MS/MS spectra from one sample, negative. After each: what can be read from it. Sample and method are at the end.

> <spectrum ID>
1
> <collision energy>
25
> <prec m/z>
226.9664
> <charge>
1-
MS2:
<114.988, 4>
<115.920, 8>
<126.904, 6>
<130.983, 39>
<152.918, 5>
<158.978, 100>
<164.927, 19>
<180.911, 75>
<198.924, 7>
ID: Reads as inorganic or metal-containing ion. The spectrum may be mixed. Retention time: 22.8 min.

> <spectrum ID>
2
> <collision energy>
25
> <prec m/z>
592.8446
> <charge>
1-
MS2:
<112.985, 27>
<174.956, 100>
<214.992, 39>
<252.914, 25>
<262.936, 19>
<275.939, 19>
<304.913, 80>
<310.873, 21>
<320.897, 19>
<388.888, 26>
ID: Reads as inorganic or metal-containing ion. Retention time: 22.8 min.

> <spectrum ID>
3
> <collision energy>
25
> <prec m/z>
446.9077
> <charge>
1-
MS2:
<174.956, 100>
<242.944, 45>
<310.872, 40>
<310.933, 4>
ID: Reads as inorganic or metal-containing ion. Retention time: 22.8 min.

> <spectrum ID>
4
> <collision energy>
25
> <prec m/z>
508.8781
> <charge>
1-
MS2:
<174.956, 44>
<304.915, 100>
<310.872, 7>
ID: Reads as inorganic or metal-containing ion. Retention time: 22.8 min.

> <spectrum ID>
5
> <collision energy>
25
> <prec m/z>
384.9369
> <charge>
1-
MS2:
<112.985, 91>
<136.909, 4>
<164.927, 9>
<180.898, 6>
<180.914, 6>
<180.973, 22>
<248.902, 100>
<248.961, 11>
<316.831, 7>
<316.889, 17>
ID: Reads as inorganic or metal-containing ion. Retention time: 22.8 min.

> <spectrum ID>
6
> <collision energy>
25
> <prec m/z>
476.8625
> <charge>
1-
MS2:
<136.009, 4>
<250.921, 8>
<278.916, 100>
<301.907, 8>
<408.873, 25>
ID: Reads as inorganic or metal-containing ion. A better scan would help confirm this. Retention time: 22.8 min.

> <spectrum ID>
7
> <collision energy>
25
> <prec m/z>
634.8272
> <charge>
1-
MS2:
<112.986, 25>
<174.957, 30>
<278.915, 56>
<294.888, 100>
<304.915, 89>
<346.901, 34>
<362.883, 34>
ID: Reads as inorganic or metal-containing ion. Retention time: 22.8 min.

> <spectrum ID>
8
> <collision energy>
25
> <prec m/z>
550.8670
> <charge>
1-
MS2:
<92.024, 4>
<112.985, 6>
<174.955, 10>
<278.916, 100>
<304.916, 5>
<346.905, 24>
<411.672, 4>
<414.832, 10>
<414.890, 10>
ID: Reads as inorganic or metal-containing ion. Retention time: 22.9 min.

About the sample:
Species: Homo sapiens
Acquired on: ABI Sciex 6600 TripleTOF
Preparation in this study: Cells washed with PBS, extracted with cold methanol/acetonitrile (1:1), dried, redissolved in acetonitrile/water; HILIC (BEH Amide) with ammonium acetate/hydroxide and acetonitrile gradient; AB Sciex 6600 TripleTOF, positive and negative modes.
Genotype: circLARP2 knockout
Strain: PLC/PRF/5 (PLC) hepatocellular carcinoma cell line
Material: Cultured cells
Run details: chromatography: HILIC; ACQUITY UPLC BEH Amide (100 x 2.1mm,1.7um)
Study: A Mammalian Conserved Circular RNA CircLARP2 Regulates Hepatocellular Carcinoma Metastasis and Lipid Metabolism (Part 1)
